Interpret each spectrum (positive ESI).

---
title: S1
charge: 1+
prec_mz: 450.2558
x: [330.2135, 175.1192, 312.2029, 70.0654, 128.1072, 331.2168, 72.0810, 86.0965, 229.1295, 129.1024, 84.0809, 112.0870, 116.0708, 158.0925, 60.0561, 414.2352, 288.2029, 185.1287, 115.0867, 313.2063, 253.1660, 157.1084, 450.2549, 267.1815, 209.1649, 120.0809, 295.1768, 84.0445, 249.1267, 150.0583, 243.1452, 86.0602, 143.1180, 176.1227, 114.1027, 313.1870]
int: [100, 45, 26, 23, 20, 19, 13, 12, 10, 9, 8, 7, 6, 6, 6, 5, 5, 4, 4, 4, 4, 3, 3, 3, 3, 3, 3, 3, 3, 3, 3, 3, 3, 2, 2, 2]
annotation: ["C14H28N5O4+", "C6H15N4O2+", null, "C4H8N+", "C7H14NO+", null, "C4H10N+", "C5H12N+", "C9H17N4O3+", "C6H13N2O+", "C5H10N+", "C5H10N3+", "C5H10NO2+", "C6H12N3O2+", null, "C18H32N5O6+ (loss of 2 H2O)", "C12H26N5O3+", "C9H17N2O2+", "C5H11N2O+", null, null, null, "C18H36N5O8+ (precursor)", null, null, null, null, null, null, null, null, null, null, null, null, null]
Result: C18H36N5O8+; most likely C18H35N5O8 as [M+H]+. No structure assigned. Estimated probability 0.77. Retention 0.5 min.

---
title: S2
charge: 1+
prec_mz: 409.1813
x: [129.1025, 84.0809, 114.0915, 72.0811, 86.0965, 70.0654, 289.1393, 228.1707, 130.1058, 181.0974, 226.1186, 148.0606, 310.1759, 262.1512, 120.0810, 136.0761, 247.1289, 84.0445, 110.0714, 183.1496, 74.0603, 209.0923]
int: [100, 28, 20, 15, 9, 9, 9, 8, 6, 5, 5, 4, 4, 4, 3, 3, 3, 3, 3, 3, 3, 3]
annotation: ["C6H13N2O+", "C5H10N+", "C6H12NO+", "C4H10N+", "C5H12N+", "C4H8N+", "C12H21N2O6+", null, null, "C9H13N2O2+", null, "C5H10NO4+", null, null, null, null, null, null, null, null, null, null]
Result: C16H29N2O10+; most likely C16H28N2O10 as [M+H]+. No structure assigned. A better scan would help confirm this. Estimated probability 0.70. Retention 0.5 min.

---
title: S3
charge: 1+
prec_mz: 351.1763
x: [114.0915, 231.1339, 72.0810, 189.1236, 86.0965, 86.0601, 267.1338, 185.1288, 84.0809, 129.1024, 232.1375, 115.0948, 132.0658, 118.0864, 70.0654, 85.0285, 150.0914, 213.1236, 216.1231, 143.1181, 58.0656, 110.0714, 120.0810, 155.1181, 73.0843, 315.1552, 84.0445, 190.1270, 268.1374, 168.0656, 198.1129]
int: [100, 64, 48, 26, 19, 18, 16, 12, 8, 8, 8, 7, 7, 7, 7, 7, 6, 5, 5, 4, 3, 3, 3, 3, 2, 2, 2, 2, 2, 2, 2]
annotation: ["C6H12NO+", "C10H19N2O4+", "C4H10N+", "C8H17N2O3+", "C5H12N+", "C4H8NO+", "C13H19N2O4+ (loss of CH8O4)", "C9H17N2O2+", "C5H10N+", "C6H13N2O+", null, null, "C5H10NO3+", "C5H12NO2+", "C4H8N+", "C4H5O2+", "C9H12NO+", "C10H17N2O3+", "C10H18NO4+", null, null, null, null, null, null, null, null, null, null, null, null]
Result: C14H27N2O8+; most likely C14H26N2O8 as [M+H]+. No structure assigned. Estimated probability 0.81. Retention 0.5 min.
Possible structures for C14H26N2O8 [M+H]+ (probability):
  CC(NC(=O)C(NC1OC(CO)C(O)C(O)C1O)C(C)C)C(=O)O (in silico) 10%
  not listed 90%

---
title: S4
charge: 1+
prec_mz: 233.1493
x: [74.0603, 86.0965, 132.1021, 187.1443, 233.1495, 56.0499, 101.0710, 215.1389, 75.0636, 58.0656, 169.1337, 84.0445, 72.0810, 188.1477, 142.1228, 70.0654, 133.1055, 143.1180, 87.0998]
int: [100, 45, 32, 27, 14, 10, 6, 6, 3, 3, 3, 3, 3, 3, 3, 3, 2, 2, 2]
annotation: ["C3H8NO+", "C5H12N+", "C6H14NO2+", "C9H19N2O2+ (loss of CH2O2)", "C10H21N2O4+ (precursor)", "C3H6N+", "C4H9N2O+", "C10H19N2O3+ (loss of H2O)", null, null, null, null, null, null, null, null, null, null, null]
Result: C10H21N2O4+; most likely C10H20N2O4 as [M+H]+. No structure assigned. Likely class: Carboxylic acids and derivatives. Estimated probability 0.98. Retention 0.5 min.
Possible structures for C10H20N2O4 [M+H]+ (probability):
  Threonylleucine, CC(C)CC(NC(=O)C(N)C(C)O)C(=O)O 30%
  Thr-Ile, CCC(C)C(NC(=O)C(N)C(C)O)C(=O)O 10%
  not listed 60%

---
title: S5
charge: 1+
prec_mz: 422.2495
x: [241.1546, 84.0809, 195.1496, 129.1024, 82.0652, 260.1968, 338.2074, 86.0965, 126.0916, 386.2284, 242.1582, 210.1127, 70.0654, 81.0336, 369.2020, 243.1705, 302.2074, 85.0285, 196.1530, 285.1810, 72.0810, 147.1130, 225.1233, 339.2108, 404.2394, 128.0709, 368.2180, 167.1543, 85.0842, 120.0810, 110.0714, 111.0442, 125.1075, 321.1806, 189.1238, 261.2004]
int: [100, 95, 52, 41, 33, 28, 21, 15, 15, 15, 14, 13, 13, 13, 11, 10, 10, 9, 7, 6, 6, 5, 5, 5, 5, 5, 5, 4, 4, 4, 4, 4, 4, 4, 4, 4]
annotation: ["C12H21N2O3+", "C5H10N+", "C11H19N2O+", "C6H13N2O+", "C5H8N+", "C12H26N3O3+", "C17H28N3O4+ (loss of CH8O4)", "C5H12N+", "C7H12NO+", "C18H32N3O6+ (loss of 2 H2O)", null, "C11H16NO3+", "C4H8N+", "C5H5O+", "C18H29N2O6+ (loss of 2 H2O + NH3)", "C12H23N2O3+", "C14H28N3O4+", "C4H5O2+", null, "C14H25N2O4+", "C4H10N+", "C6H15N2O2+", "C11H17N2O3+", null, "C18H34N3O7+ (loss of H2O)", "C6H10NO2+", "C18H30N3O5+ (loss of 3 H2O)", "C10H19N2+", null, "C8H10N+", "C5H8N3+", "C6H7O2+", "C7H13N2+", null, null, null]
Result: C18H36N3O8+; most likely C18H35N3O8 as [M+H]+. No structure assigned. Likely class: Carboxylic acids and derivatives. Estimated probability 0.81. Retention 0.5 min.

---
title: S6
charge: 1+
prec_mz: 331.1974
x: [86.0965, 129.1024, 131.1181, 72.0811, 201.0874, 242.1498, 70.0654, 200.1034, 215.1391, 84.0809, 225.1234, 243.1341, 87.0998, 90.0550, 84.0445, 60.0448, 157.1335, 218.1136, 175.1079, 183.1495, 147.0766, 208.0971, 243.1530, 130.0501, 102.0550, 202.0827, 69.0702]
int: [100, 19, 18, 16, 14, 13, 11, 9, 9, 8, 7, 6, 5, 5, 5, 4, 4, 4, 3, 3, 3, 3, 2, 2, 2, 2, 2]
annotation: ["C5H12N+", "C6H13N2O+", "C6H15N2O+", "C4H10N+", "C8H13N2O4+", "C11H20N3O3+ (loss of C3H7NO2)", "C4H8N+", "C8H14N3O3+", "C10H19N2O3+", "C5H10N+", "C11H17N2O3+", "C11H19N2O4+ (loss of C3H8N2O)", null, "C3H8NO2+", "C4H6NO+", "C2H6NO+", null, null, null, null, null, null, null, null, null, null, null]
Result: [M+H]+ of C14H26N4O5; a weak lead is Leu-Gln-Ala, CC(C)CC(N)C(=O)NC(CCC(N)=O)C(=O)NC(C)C(=O)O or something close to it. Estimated probability 0.51. Retention 0.6 min.

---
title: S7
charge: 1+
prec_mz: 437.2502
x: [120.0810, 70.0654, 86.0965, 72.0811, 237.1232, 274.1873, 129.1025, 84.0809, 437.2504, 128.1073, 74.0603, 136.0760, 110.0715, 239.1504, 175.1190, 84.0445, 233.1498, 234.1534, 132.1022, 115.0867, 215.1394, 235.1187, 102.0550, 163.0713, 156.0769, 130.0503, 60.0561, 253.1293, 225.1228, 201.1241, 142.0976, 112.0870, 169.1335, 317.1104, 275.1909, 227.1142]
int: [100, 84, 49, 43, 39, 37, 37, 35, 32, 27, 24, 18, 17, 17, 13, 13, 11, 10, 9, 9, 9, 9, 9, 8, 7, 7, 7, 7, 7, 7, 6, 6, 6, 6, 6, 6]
annotation: ["C8H10N+", "C4H8N+", "C5H12N+", "C4H10N+", "C12H17N2O3+", "C11H24N5O3+", "C6H13N2O+", "C5H10N+", "C20H33N6O5+ (precursor)", "C7H14NO+", "C3H8NO+", "C8H10NO+", "C5H8N3+", "C11H19N4O2+", "C6H15N4O2+", "C4H6NO+", "C10H21N2O4+", null, "C6H14NO2+", "C5H11N2O+", "C10H19N2O3+", "C11H15N4O2+", "C4H8NO2+", "C5H11N2O4+", "C6H10N3O2+", "C5H8NO3+", null, "C11H17N4O3+", "C11H17N2O3+", "C9H17N2O3+", "C6H12N3O+", "C5H10N3+", "C9H17N2O+", null, null, "C9H15N4O3+"]
Result: [M+H]+ of C20H32N6O5; a weak lead is Val-Arg-Tyr, CC(C)C(N)C(=O)NC(CCCN=C(N)N)C(=O)NC(Cc1ccc(O)cc1)C(=O)O or something close to it. Estimated probability 0.51. Retention 0.6 min.
Possible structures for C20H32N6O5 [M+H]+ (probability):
  Val-Arg-Tyr, CC(C)C(N)C(=O)NC(CCCN=C(N)N)C(=O)NC(Cc1ccc(O)cc1)C(=O)O 38%
  not listed 62%

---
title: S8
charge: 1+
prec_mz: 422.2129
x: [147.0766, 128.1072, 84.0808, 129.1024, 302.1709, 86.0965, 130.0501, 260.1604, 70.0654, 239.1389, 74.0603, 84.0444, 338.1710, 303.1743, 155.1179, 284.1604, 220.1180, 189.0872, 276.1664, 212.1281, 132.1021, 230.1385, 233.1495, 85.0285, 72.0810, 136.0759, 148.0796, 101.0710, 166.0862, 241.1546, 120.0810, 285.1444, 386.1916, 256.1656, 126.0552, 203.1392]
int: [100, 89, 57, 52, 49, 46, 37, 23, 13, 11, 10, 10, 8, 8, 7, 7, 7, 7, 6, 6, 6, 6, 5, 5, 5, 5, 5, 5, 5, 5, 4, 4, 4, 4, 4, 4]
annotation: ["C5H11N2O3+", "C7H14NO+", "C5H10N+", "C6H13N2O+", "C13H24N3O5+", "C5H12N+", "C5H8NO3+", "C11H22N3O4+", "C4H8N+", "C12H19N2O3+", "C3H8NO+", "C4H6NO+", "C16H24N3O5+ (loss of CH8O4)", null, "C8H15N2O+", "C13H22N3O4+", "C9H18NO5+", "C7H13N2O4+", null, "C11H18NO3+", "C6H14NO2+", "C11H20NO4+", "C10H21N2O4+", "C4H5O2+", "C4H10N+", "C8H10NO+", null, "C4H9N2O+", "C9H12NO2+", "C12H21N2O3+", "C8H10N+", "C13H21N2O5+", "C17H28N3O7+ (loss of 2 H2O)", "C12H22N3O3+", null, null]
Result: C17H32N3O9+; most likely C17H31N3O9 as [M+H]+. No structure assigned. Estimated probability 0.78. Retention 0.6 min.

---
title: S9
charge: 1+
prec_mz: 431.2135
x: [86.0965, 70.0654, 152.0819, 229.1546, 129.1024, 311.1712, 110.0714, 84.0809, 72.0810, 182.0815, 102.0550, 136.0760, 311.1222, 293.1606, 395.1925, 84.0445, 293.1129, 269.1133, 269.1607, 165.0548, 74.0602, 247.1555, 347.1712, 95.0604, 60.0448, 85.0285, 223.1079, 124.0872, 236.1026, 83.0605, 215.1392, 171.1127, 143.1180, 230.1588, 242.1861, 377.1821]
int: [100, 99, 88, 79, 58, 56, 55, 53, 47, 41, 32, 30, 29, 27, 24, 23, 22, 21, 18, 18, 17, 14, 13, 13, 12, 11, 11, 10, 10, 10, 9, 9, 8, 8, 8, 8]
annotation: ["C5H12N+", "C4H8N+", "C7H10N3O+", "C11H21N2O3+", "C6H13N2O+", null, "C5H8N3+", "C5H10N+", "C4H10N+", "C9H12NO3+", "C4H8NO2+", "C8H10NO+", null, null, "C18H27N4O6+ (loss of 2 H2O)", "C4H6NO+", null, "C12H17N2O5+", "C12H21N4O3+", "C9H9O3+", "C3H8NO+", "C13H19N4O+", null, "C5H7N2+", "C2H6NO+", "C4H5O2+", "C11H15N2O3+", "C6H10N3+", "C11H14N3O3+", "C4H7N2+", "C10H19N2O3+", "C8H15N2O2+", "C7H15N2O+", null, "C12H24N3O2+", "C18H25N4O5+ (loss of 3 H2O)"]
Result: C18H31N4O8+; most likely C18H30N4O8 as [M+H]+. No structure assigned. Estimated probability 0.74. Retention 0.6 min.
Possible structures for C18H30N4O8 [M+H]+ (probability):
  CC(C)CC(NC(=O)C(Cc1c[nH]cn1)NCC1(O)OC(CO)C(O)C1O)C(=O)O (in silico) 6%
  CC(C)CC(NC(=O)C(Cc1cnc[nH]1)NC1OC(CO)C(O)C(O)C1O)C(=O)O 5%
  CCC(C)C(NC(=O)C(Cc1c[nH]cn1)NCC1(O)OC(CO)C(O)C1O)C(=O)O (in silico) 3%
  not listed 86%

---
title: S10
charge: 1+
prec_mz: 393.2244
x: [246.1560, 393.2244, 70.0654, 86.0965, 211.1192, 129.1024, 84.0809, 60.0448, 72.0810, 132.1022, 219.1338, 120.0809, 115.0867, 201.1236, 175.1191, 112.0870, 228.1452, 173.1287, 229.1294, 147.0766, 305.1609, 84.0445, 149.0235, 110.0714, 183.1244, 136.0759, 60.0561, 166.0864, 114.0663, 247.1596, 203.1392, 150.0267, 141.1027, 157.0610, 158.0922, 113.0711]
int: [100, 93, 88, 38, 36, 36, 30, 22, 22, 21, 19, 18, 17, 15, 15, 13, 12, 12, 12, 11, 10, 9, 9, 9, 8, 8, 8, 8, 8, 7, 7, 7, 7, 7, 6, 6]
annotation: ["C9H20N5O3+", "C18H29N6O4+ (precursor)", "C4H8N+", "C5H12N+", "C9H15N4O2+", "C6H13N2O+", "C5H10N+", "C2H6NO+", "C4H10N+", "C6H14NO2+", "C9H19N2O4+", "C8H10N+", "C5H11N2O+", "C9H17N2O3+", "C6H15N4O2+", "C5H10N3+", "C9H18N5O2+", "C8H17N2O2+", "C9H17N4O3+", "C5H11N2O3+", "C15H21N4O3+ (loss of C3H8N2O)", "C4H6NO+", "C8H5O3+", "C5H8N3+", "C8H15N4O+", "C8H10NO+", null, "C9H12NO2+", "C4H8N3O+", null, "C9H19N2O3+", null, "C7H13N2O+", "C6H9N2O3+", "C6H12N3O2+", "C5H9N2O+"]
Result: [M+H]+ of C18H28N6O4; a weak lead is Ala-Arg-Phe, CC(N)C(=O)NC(CCCN=C(N)N)C(=O)NC(Cc1ccccc1)C(=O)O or something close to it. Likely class: Polypeptides. Estimated probability 0.52. Retention 0.6 min.
Possible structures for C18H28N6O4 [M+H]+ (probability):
  Ala-Arg-Phe, CC(N)C(=O)NC(CCCN=C(N)N)C(=O)NC(Cc1ccccc1)C(=O)O 18%
  Phe-Ala-Arg, CC(NC(=O)C(N)Cc1ccccc1)C(=O)NC(CCCNC(=N)N)C(=O)O 12%
  not listed 70%

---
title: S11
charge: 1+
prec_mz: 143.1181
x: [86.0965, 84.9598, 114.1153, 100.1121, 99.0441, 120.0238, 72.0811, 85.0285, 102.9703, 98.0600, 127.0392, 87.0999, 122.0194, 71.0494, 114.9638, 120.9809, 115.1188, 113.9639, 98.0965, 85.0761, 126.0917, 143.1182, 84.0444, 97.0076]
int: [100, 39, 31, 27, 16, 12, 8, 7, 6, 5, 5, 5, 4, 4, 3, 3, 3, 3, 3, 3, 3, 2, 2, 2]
annotation: ["C5H12N+ (loss of C2H3NO)", null, null, "C6H14N+ (loss of HNCO)", null, null, "C4H10N+ (loss of C3H5NO)", null, null, "C5H8NO+ (loss of C2H7N)", null, null, null, null, null, null, null, null, null, null, null, "C7H15N2O+ (precursor)", null, null]
Result: Best ion formula, uncertain: C7H15N2O+. A better scan would help confirm this. Estimated probability 0.80. Retention 0.6 min.

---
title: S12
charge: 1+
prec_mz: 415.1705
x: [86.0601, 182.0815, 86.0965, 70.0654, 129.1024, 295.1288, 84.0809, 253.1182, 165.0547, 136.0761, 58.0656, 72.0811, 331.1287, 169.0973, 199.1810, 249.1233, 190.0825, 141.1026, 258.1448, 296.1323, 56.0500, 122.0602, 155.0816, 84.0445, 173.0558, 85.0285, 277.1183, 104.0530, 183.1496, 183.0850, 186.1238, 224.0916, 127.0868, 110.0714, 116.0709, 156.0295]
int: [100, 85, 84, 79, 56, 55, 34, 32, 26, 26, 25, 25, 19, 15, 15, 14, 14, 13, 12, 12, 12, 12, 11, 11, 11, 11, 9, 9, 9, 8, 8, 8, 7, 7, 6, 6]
annotation: ["C4H8NO+", "C9H12NO3+", "C5H12N+", "C4H8N+", "C6H13N2O+", "C14H19N2O5+", "C5H10N+", "C12H17N2O4+", "C9H9O3+", "C8H10NO+", "C3H8N+", "C4H10N+", "C17H19N2O5+ (loss of CH8O4)", "C8H13N2O2+", "C11H23N2O+", "C13H17N2O3+", null, "C7H13N2O+", null, null, "C3H6N+", "C7H8NO+", "C7H11N2O2+", "C4H6NO+", "C6H9N2O4+", "C4H5O2+", "C14H17N2O4+", null, "C10H19N2O+", null, null, "C11H14NO4+", "C6H11N2O+", null, "C5H10NO2+", "C6H6NO4+"]
Result: C18H27N2O9+; most likely C18H26N2O9 as [M+H]+. No structure assigned. Estimated probability 0.78. Retention 0.6 min.
Possible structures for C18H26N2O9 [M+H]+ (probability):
  CC(NC1OC(CO)C(O)C(O)C1O)C(=O)NC(Cc1ccc(O)cc1)C(=O)O (in silico) 13%
  not listed 87%

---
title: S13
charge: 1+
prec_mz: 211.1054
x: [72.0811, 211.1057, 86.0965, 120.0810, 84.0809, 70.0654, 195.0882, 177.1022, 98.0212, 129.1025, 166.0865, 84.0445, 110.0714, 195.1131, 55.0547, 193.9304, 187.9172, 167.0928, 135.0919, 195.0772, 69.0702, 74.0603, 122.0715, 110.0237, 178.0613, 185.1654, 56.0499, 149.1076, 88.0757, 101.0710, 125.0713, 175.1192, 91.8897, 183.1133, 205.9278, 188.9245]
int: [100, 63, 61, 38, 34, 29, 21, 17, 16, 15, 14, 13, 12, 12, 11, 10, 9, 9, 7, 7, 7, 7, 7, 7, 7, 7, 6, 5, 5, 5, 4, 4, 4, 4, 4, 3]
annotation: ["C4H10N+", "C8H16N2NaO3+ (precursor)", "C5H12N+", "C8H10N+ (loss of H6NNaO3)", "C5H10N+", "C4H8N+", null, null, "C2H5NNaO2+", "C6H13N2O+ (loss of C2H3NaO2)", null, "C4H6NO+", null, null, "C4H7+", null, null, null, "C8H11N2+ (loss of H5NaO3)", null, "C5H9+", "C3H8NO+", null, "C5H4NO2+", null, null, "C3H6N+", null, "C4H10NO+", "C4H9N2O+", "C6H9N2O+ (loss of C2H7NaO2)", null, null, null, null, null]
Result: C8H16N2NaO3+; most likely C8H16N2O3 as [M+Na]+. No structure assigned. Estimated probability 0.81. Retention 0.6 min.

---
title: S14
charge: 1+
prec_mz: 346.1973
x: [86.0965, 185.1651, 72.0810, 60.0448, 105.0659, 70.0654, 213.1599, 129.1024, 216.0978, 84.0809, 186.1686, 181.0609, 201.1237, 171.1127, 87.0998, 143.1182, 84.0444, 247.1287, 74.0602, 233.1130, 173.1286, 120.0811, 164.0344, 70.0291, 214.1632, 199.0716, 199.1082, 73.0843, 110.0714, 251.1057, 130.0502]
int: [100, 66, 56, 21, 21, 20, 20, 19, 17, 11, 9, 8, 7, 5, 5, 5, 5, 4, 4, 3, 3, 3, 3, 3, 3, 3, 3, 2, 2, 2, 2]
annotation: ["C5H12N+", "C10H21N2O+", "C4H10N+", "C2H6NO+", "C3H9N2O2+", "C4H8N+", "C11H21N2O2+", "C6H13N2O+", "C8H14N3O4+", "C5H10N+", null, "C8H9N2O3+", "C9H17N2O3+", "C8H15N2O2+", null, "C7H15N2O+", "C4H6NO+", null, null, null, null, null, null, null, null, null, null, null, null, null, null]
Result: C15H28N3O6+; most likely C15H27N3O6 as [M+H]+. No structure assigned. Likely class: Polypeptides. Estimated probability 0.99. Retention 0.6 min.
Possible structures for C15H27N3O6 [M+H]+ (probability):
  Val-Leu-Asp, CC(C)CC(NC(=O)C(N)C(C)C)C(=O)NC(CC(=O)O)C(=O)O 11%
  Val-Ile-Asp, CCC(C)C(NC(=O)C(N)C(C)C)C(=O)NC(CC(=O)O)C(=O)O 5%
  Leu-Val-Asp, CC(C)CC(N)C(=O)NC(C(=O)NC(CC(=O)O)C(=O)O)C(C)C 3%
  not listed 81%

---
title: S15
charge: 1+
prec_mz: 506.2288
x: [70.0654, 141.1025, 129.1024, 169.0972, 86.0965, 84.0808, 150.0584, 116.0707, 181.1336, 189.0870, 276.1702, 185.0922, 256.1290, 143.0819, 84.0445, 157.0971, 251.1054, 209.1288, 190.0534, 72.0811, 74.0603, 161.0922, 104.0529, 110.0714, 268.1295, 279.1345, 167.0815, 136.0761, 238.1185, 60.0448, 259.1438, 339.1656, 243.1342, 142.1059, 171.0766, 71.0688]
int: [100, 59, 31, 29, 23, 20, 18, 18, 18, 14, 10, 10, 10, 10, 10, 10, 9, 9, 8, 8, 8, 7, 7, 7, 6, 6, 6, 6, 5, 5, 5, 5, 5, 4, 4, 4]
annotation: ["C4H8N+", "C7H13N2O+", "C6H13N2O+", "C8H13N2O2+", "C5H12N+", "C5H10N+", "C5H12NO2S+", "C5H10NO2+", "C10H17N2O+", "C7H13N2O4+", "C15H22N3O2+", "C8H13N2O3+", "C11H18N3O4+", "C6H11N2O2+", "C4H6NO+", "C7H13N2O2+", null, "C11H17N2O2+", "C7H12NO3S+", "C4H10N+", "C3H8NO+", "C6H13N2O3+", "C4H10NS+", "C5H8N3+", "C12H18N3O4+", "C14H19N2O4+", "C8H11N2O2+", "C8H10NO+", "C11H16N3O3+", "C2H6NO+", "C15H19N2O2+", "C15H23N4O5+", "C11H19N2O4+", null, "C7H11N2O3+", null]
Result: C20H36N5O8S+; most likely C20H35N5O8S as [M+H]+. No structure assigned. Estimated probability 0.87. Retention 0.7 min.
Possible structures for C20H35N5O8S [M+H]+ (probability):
  CSCCC(NC(=O)C(NC(=O)C(CO)NC(=O)C1CCCN1C(=O)C(C)N)C(C)O)C(=O)O (in silico) 19%
  not listed 81%

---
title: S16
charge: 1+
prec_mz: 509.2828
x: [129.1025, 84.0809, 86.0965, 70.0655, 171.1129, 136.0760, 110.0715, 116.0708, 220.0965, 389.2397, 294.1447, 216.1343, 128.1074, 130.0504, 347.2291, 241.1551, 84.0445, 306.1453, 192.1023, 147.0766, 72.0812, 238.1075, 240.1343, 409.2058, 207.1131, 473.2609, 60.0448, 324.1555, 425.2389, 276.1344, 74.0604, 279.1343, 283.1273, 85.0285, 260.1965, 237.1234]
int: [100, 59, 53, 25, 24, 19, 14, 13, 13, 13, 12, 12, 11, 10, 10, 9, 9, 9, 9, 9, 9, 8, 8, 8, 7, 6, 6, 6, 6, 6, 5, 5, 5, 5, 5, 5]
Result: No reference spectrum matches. Formula: undetermined. By mass alone: 171.1129 C8H15N2O2+, 147.0766 C5H11N2O3+, 136.0760 C8H10NO+, 130.0504 C5H8NO3+, 129.1025 C6H13N2O+, 128.1074 C7H14NO+, 116.0708 C5H10NO2+, 110.0715 C5H8N3+, 86.0965 C5H12N+, 85.0285 C4H5O2+, 84.0809 C5H10N+, 84.0445 C4H6NO+, 74.0604 C3H8NO+, 72.0812 C4H10N+, 70.0655 C4H8N+, 60.0448 C2H6NO+. Retention 0.7 min.

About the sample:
Organism: Paraprevotella clara
Instrument: Q Exactive
Preparation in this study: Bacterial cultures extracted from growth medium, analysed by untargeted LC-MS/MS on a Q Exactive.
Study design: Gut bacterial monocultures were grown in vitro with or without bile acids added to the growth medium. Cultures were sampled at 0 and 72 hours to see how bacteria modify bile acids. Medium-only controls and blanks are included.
Treatment: no bile acids (control)
Material: bacterial culture
Time: 0 h
Strain: G000436895 | Paraprevotella clara DSM 19731
Study: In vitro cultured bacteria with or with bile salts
